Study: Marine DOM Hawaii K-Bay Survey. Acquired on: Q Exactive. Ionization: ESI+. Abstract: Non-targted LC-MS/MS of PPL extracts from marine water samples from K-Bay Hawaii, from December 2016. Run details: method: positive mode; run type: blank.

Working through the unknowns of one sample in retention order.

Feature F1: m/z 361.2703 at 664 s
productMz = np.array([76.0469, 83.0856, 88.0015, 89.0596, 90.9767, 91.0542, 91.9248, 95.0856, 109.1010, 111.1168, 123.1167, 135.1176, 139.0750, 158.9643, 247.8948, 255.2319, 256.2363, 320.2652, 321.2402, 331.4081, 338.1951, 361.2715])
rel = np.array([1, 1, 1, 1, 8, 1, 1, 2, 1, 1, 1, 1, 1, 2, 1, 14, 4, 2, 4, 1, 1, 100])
assignment = ["", "C6H11+", "", "", "", "C7H7+", "", "C7H11+", "C8H13+", "C8H15+", "C9H15+", "C10H15+", "C8H11O2+", "", "", "C16H31O2+ (loss of C5H7NaO)", "", "", "C18H34NaO3+ (loss of C3H4)", "", "", "C21H38NaO3+ (precursor)"]
Result: Ion formula probably C21H38NaO3+. Another ion of the same compound would help confirm this. (p = 0.59)

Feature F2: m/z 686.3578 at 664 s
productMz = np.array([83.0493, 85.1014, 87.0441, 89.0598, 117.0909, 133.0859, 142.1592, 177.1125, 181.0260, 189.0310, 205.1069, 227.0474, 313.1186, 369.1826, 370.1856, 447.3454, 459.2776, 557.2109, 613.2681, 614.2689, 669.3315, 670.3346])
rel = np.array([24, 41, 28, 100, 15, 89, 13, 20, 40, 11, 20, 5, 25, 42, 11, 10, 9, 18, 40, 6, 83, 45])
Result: Candidate ion formulas, none certain: C28H57NNaO16+ 0.12. Precursor loses NH3 to 669.3315. Fragments with one fitting formula: 142.1592 C9H20N+, 89.0598 C4H9O2+, 87.0441 C4H7O2+, 85.1014 C6H13+, 83.0493 C5H7O+.

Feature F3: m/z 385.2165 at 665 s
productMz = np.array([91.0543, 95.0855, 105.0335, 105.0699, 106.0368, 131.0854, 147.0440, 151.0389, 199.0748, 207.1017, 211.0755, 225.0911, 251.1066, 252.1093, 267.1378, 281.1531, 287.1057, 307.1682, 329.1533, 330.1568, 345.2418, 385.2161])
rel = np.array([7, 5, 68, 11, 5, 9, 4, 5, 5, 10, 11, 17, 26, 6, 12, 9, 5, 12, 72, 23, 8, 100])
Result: Candidate ion formulas, none certain: C27H29O2+ 0.34. Precursor loses C4H8 to 329.1533, C6H6 to 307.1682. Fragments with one fitting formula: 131.0854 C10H11+, 105.0699 C8H9+, 95.0855 C7H11+, 91.0543 C7H7+.
